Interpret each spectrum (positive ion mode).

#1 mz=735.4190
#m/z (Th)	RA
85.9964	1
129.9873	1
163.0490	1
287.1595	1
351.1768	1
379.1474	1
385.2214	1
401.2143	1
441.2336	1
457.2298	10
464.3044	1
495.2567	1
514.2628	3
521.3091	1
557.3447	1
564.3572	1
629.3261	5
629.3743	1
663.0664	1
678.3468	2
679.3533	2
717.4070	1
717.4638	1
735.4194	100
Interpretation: Ion formula probably C40H60N2NaO9+. Confidence 0.64. Retention time: 751 s.
Peak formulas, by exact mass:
735.4194 = precursor
717.4070 = C40H58N2NaO8+ (loss of H2O)
679.3533 = C36H52N2NaO9+ (loss of C4H8)
678.3468 = C36H51N2NaO9+•
629.3743 = C33H54N2NaO8+
514.2628 = C26H39N2NaO7+•
457.2298 = C23H34N2NaO6+
401.2143 = C18H34NaO8+
385.2214 = C20H33O7+
287.1595 = C13H23N2O5+

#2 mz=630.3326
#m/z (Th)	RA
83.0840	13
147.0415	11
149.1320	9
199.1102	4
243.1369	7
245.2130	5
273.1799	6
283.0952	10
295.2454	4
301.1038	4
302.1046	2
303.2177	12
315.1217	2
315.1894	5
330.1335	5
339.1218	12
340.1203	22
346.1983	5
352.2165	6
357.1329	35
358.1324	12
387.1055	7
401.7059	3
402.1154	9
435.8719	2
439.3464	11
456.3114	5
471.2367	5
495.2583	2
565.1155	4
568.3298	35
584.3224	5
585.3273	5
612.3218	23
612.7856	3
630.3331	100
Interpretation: Ion formula probably C33H50NaO10+. What was isolated is the M+1 isotope of that ion. Retention time: 756 s.

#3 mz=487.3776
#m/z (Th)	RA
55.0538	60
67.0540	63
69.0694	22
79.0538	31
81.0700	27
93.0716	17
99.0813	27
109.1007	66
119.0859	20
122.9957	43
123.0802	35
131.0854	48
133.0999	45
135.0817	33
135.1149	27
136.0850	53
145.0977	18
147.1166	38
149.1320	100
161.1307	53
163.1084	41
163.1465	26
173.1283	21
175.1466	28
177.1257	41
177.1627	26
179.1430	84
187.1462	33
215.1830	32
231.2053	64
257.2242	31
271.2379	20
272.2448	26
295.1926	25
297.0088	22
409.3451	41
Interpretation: Ion formula C31H51O4+; adduct and structure open. Retention time: 757 s.

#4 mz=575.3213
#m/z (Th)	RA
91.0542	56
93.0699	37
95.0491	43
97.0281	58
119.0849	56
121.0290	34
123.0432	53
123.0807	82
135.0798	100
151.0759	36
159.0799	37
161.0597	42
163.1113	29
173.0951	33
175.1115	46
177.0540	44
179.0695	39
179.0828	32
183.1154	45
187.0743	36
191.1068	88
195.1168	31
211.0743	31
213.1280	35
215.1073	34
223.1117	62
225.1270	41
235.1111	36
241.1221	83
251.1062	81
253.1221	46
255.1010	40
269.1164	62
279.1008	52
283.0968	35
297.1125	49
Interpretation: Likely formula C32H46O9 ([M+H]+, ion C32H47O9+). Class: Steroids and steroid derivatives. Confidence 0.89. Retention time: 761 s.
Candidates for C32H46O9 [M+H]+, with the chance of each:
Cucurbitacin A, CC(=O)OC(C)(C)C=CC(=O)C(C)(O)C1C(O)CC2(C)C3CC=C4C(CC(O)C(=O)C4(C)C)C3(CO)C(=O)CC12C: 0.46
7beta-hydroxycucurbitacin B, CC(=O)OC(C)(C)C=CC(=O)C(C)(O)C1C(O)CC2(C)C3C(O)C=C4C(CC(O)C(=O)C4(C)C)C3(C)C(=O)CC12C: 0.11
other: 0.43
Peak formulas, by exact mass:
297.1125 = C18H17O4+
283.0968 = C17H15O4+
279.1008 = C18H15O3+
269.1164 = C17H17O3+
255.1010 = C16H15O3+
253.1221 = C17H17O2+
251.1062 = C17H15O2+
241.1221 = C16H17O2+
235.1111 = C17H15O+
225.1270 = C16H17O+
223.1117 = C16H15O+
215.1073 = C14H15O2+
213.1280 = C15H17O+
211.0743 = C14H11O2+
195.1168 = C15H15+
191.1068 = C12H15O2+
187.0743 = C12H11O2+
179.0695 = C10H11O3+
177.0540 = C10H9O3+
175.1115 = C12H15O+
173.0951 = C12H13O+
163.1113 = C11H15O+
161.0597 = C10H9O2+
159.0799 = C11H11O+
151.0759 = C9H11O2+
135.0798 = C9H11O+
123.0807 = C8H11O+
123.0432 = C7H7O2+
121.0290 = C7H5O2+
119.0849 = C9H11+
97.0281 = C5H5O2+
95.0491 = C6H7O+
93.0699 = C7H9+
91.0542 = C7H7+

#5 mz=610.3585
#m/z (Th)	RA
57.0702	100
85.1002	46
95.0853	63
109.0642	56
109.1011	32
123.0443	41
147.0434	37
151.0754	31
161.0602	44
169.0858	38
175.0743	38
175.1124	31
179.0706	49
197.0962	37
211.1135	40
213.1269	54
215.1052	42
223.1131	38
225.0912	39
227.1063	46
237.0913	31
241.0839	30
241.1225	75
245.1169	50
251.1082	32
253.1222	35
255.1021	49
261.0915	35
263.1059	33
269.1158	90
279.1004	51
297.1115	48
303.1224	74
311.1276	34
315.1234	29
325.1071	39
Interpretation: Ion formula probably C32H52NO10+. This ion alone may not settle the call. Confidence 0.88. Retention time: 761 s.
Peak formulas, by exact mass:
325.1071 = C19H17O5+
315.1234 = C18H19O5+
311.1276 = C19H19O4+
303.1224 = C17H19O5+
297.1115 = C18H17O4+
279.1004 = C18H15O3+
269.1158 = C17H17O3+
263.1059 = C18H15O2+
261.0915 = C18H13O2+
255.1021 = C16H15O3+
253.1222 = C17H17O2+
245.1169 = C15H17O3+
241.1225 = C16H17O2+
237.0913 = C16H13O2+
227.1063 = C15H15O2+
225.0912 = C15H13O2+
213.1269 = C15H17O+
197.0962 = C14H13O+
179.0706 = C10H11O3+
175.1124 = C12H15O+
175.0743 = C11H11O2+
169.0858 = C9H13O3+
161.0602 = C10H9O2+
151.0754 = C9H11O2+
147.0434 = C9H7O2+
123.0443 = C7H7O2+
109.1011 = C8H13+
109.0642 = C7H9O+
95.0853 = C7H11+
85.1002 = C6H13+
57.0702 = C4H9+

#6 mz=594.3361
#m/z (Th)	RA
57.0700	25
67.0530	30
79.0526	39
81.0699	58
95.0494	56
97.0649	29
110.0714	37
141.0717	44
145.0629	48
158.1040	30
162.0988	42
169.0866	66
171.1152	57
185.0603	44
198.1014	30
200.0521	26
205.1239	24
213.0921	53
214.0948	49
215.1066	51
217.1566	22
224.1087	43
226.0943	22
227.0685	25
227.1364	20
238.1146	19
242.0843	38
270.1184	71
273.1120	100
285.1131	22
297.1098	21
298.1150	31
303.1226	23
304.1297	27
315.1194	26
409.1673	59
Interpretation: Ion formula C32H49O10+; adduct and structure open. What was isolated is the M+1 isotope of that ion. Retention time: 765 s.

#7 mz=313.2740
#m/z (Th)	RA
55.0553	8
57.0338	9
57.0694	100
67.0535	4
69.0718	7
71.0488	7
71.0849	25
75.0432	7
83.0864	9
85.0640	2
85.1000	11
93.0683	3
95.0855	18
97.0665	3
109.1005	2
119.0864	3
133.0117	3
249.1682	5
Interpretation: Probably MG 16:0, C19H38O4, as [M+H-H2O]+. Confidence 0.80. Retention time: 767 s.
Peak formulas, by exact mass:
95.0855 = C7H11+
75.0432 = C3H7O2+
71.0849 = C5H11+
71.0488 = C4H7O+
67.0535 = C5H7+
57.0694 = C4H9+
57.0338 = C3H5O+

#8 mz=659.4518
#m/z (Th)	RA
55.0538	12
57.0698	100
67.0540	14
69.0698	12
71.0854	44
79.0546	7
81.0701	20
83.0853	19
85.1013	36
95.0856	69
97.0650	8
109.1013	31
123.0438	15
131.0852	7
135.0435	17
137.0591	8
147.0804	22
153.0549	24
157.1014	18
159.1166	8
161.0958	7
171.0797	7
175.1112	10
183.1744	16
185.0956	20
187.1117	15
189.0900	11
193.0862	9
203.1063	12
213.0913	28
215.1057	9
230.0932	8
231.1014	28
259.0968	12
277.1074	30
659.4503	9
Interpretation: Candidate ion formulas, none certain: C39H63O8+ (100% of fragment height). If right, neutral C39H62O8, [M+H]+. Assuming C39H63O8+: fragment formulas: 277.1074 C15H17O5+, 259.0968 C15H15O4+, 231.1014 C14H15O3+, 215.1057 C14H15O2+, 213.0913 C14H13O2+, 203.1063 C13H15O2+, 193.0862 C11H13O3+, 189.0900 C12H13O2+, 187.1117 C13H15O+, 185.0956 C13H13O+, 183.1744 C12H23O+, 175.1112 C12H15O+, 171.0797 C12H11O+, 161.0958 C11H13O+, 159.1166 C12H15+, 157.1014 C12H13+, 153.0549 C8H9O3+, 147.0804 C10H11O+, 137.0591 C8H9O2+, 135.0435 C8H7O2+, 131.0852 C10H11+, 123.0438 C7H7O2+, 109.1013 C8H13+, 97.0650 C6H9O+, 95.0856 C7H11+, 85.1013 C6H13+, 83.0853 C6H11+, 81.0701 C6H9+, 79.0546 C6H7+, 71.0854 C5H11+, 69.0698 C5H9+, 67.0540 C5H7+, 57.0698 C4H9+, 55.0538 C4H7+. Retention time: 769 s.

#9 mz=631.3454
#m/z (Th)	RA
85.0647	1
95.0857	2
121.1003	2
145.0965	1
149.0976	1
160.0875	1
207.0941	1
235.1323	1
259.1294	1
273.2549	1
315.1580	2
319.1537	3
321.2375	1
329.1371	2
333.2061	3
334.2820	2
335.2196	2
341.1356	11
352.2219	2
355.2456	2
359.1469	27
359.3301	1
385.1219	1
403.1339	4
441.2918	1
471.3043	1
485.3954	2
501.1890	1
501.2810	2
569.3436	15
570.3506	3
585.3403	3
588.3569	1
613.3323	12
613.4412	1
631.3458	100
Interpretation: Ion formula probably C33H52NaO10+. Confidence 0.86. Retention time: 771 s.
Peak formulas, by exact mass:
631.3458 = precursor
613.3323 = C33H50NaO9+ (loss of H2O)
585.3403 = C32H50NaO8+ (loss of CH2O2)
570.3506 = C32H51NaO7+•
569.3436 = C32H50NaO7+ (loss of CH2O3)
501.2810 = C27H42NaO7+
359.3301 = C25H43O+
359.1469 = C18H24NaO6+
355.2456 = C18H36NaO5+
341.1356 = C18H22NaO5+
335.2196 = C18H32NaO4+
333.2061 = C20H29O4+
329.1371 = C19H21O5+
319.1537 = C18H23O5+
315.1580 = C19H23O4+
259.1294 = C14H20NaO3+
235.1323 = C14H19O3+
121.1003 = C9H13+
95.0857 = C7H11+
85.0647 = C5H9O+

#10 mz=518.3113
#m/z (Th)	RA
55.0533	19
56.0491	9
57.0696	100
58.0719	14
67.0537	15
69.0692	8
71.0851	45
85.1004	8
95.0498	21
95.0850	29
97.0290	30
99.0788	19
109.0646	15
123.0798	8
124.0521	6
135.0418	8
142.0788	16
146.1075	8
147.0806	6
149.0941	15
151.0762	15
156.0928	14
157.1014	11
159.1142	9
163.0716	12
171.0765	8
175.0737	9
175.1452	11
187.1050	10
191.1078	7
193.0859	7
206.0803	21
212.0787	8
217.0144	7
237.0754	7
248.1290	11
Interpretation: Ion formula probably C29H44NO7+. Confidence 0.63. Retention time: 772 s.
Candidates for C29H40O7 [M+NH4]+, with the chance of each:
CC1(C)OC2CC3C4CCC5=CC(=O)C=CC5(C)C4C(O)CC3(C)C2(C(=O)COC(=O)C(C)(C)C)O1: 0.25
other: 0.75
Peak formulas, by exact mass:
237.0754 = C12H13O5+
206.0803 = C11H12NO3+
193.0859 = C11H13O3+
157.1014 = C12H13+
156.0928 = C12H12+•
147.0806 = C10H11O+
123.0798 = C8H11O+
109.0646 = C7H9O+
97.0290 = C5H5O2+
95.0850 = C7H11+
95.0498 = C6H7O+
85.1004 = C6H13+
71.0851 = C5H11+
69.0692 = C5H9+
67.0537 = C5H7+
57.0696 = C4H9+
56.0491 = C3H6N+
55.0533 = C4H7+

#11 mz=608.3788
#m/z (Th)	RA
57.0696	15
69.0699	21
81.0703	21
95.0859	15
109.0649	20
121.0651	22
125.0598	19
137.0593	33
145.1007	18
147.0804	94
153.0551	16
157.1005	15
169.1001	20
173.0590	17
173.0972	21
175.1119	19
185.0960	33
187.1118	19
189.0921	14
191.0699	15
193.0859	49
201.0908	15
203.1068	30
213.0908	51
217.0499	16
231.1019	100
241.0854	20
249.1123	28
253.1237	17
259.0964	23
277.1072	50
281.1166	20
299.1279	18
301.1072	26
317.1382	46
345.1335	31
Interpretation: Likely formula C33H50O9 ([M+NH4]+, ion C33H54NO9+). Confidence 0.76. Retention time: 780 s.
Peak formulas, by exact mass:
317.1382 = C18H21O5+
301.1072 = C17H17O5+
299.1279 = C18H19O4+
281.1166 = C18H17O3+
277.1072 = C15H17O5+
259.0964 = C15H15O4+
249.1123 = C14H17O4+
241.0854 = C15H13O3+
231.1019 = C14H15O3+
217.0499 = C12H9O4+
213.0908 = C14H13O2+
203.1068 = C13H15O2+
201.0908 = C13H13O2+
193.0859 = C11H13O3+
191.0699 = C11H11O3+
187.1118 = C13H15O+
185.0960 = C13H13O+
175.1119 = C12H15O+
173.0590 = C11H9O2+
169.1001 = C13H13+
157.1005 = C12H13+
153.0551 = C8H9O3+
147.0804 = C10H11O+
145.1007 = C11H13+
137.0593 = C8H9O2+
125.0598 = C7H9O2+
121.0651 = C8H9O+
109.0649 = C7H9O+
95.0859 = C7H11+
81.0703 = C6H9+
69.0699 = C5H9+
57.0696 = C4H9+

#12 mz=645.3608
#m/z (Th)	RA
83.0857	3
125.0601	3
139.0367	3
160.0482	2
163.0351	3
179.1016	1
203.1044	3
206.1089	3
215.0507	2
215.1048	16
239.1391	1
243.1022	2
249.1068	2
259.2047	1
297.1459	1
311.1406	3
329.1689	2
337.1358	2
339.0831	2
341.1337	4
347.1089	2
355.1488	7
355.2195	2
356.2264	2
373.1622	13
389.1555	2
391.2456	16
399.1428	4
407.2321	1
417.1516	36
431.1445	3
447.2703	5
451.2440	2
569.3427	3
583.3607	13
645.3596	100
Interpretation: Ion formula probably C34H54NaO10+. A better scan would help confirm this. Confidence 0.82. Retention time: 787 s.
Peak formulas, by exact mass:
645.3596 = precursor
583.3607 = C33H52NaO7+ (loss of CH2O3)
569.3427 = C32H50NaO7+ (loss of C2H4O3)
451.2440 = C26H36NaO5+
447.2703 = C24H40NaO6+
417.1516 = C20H26NaO8+
391.2456 = C21H36NaO5+
389.1555 = C19H26NaO7+
373.1622 = C19H26NaO6+
347.1089 = C16H20NaO7+
243.1022 = C15H15O3+
215.1048 = C12H16NaO2+
203.1044 = C11H16NaO2+
139.0367 = C5H8NaO3+
125.0601 = C7H9O2+
83.0857 = C6H11+

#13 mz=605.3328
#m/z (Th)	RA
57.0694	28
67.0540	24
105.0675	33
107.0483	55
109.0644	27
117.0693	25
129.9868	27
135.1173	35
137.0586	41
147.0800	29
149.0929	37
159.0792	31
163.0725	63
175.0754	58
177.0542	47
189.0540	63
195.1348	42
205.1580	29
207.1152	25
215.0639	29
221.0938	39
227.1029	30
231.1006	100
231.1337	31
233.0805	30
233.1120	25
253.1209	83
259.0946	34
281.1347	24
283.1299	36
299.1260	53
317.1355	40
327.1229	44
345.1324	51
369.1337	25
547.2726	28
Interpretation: Low-mass fragments fit 117.0693 C9H9+, 109.0644 C7H9O+, 67.0540 C5H7+, 57.0694 C4H9+. Retention time: 788 s.

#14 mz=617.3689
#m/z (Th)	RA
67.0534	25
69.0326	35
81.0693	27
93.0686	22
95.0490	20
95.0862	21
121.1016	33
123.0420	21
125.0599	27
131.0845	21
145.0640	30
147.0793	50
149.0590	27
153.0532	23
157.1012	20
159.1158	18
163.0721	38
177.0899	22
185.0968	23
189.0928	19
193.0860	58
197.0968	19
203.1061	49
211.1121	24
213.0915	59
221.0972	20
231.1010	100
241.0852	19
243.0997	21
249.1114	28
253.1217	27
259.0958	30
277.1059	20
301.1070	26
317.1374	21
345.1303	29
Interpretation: Ion formula probably C35H53O9+. Confidence 0.79. Retention time: 789 s.
Peak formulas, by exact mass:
317.1374 = C18H21O5+
301.1070 = C17H17O5+
277.1059 = C15H17O5+
259.0958 = C15H15O4+
253.1217 = C17H17O2+
249.1114 = C14H17O4+
241.0852 = C15H13O3+
231.1010 = C14H15O3+
213.0915 = C14H13O2+
211.1121 = C15H15O+
203.1061 = C13H15O2+
197.0968 = C14H13O+
193.0860 = C11H13O3+
185.0968 = C13H13O+
177.0899 = C11H13O2+
159.1158 = C12H15+
157.1012 = C12H13+
149.0590 = C9H9O2+
145.0640 = C10H9O+
131.0845 = C10H11+
125.0599 = C7H9O2+
121.1016 = C9H13+
95.0862 = C7H11+
95.0490 = C6H7O+
81.0693 = C6H9+
69.0326 = C4H5O+
67.0534 = C5H7+

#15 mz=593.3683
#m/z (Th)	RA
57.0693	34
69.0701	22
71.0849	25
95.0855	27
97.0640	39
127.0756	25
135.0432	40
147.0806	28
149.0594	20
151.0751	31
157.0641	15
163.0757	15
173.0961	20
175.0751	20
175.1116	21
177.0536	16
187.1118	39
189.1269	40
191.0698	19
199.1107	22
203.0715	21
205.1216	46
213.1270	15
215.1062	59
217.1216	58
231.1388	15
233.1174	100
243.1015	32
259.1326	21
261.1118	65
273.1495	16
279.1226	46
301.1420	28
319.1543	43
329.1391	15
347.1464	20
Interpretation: Ion formula probably C33H53O9+. Confidence 0.78. Retention time: 797 s.
Peak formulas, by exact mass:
319.1543 = C18H23O5+
301.1420 = C18H21O4+
279.1226 = C15H19O5+
261.1118 = C15H17O4+
259.1326 = C16H19O3+
243.1015 = C15H15O3+
233.1174 = C14H17O3+
217.1216 = C14H17O2+
215.1062 = C14H15O2+
213.1270 = C15H17O+
205.1216 = C13H17O2+
199.1107 = C14H15O+
191.0698 = C11H11O3+
189.1269 = C13H17O+
187.1118 = C13H15O+
177.0536 = C10H9O3+
175.1116 = C12H15O+
175.0751 = C11H11O2+
173.0961 = C12H13O+
163.0757 = C10H11O2+
157.0641 = C11H9O+
151.0751 = C9H11O2+
149.0594 = C9H9O2+
147.0806 = C10H11O+
135.0432 = C8H7O2+
127.0756 = C7H11O2+
97.0640 = C6H9O+
95.0855 = C7H11+
71.0849 = C5H11+
69.0701 = C5H9+
57.0693 = C4H9+

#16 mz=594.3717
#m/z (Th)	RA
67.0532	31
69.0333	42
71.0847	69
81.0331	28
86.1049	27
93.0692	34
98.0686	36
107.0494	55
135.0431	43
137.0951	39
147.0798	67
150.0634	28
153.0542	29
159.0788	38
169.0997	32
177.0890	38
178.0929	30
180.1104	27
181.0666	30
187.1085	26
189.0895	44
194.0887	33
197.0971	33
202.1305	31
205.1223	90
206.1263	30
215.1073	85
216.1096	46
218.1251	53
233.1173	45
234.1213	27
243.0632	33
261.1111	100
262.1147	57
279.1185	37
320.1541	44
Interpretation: Ion formula probably C33H53O9+. What was isolated is the M+1 isotope of that ion. Retention time: 797 s.

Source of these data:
Organism or sample type: Austrobuxus carunculatus
Preparation in this study: Fruit extracted with ethyl acetate; Agilent 6540 Q-TOF LC-MS/MS, DDA, positive ionisation.
Method: Agilent 6540 Q-TOF, DDA, positive mode
Extract: ethyl acetate
Material: fruit
Project: Austrobuxus carunculatus submission
MassIVE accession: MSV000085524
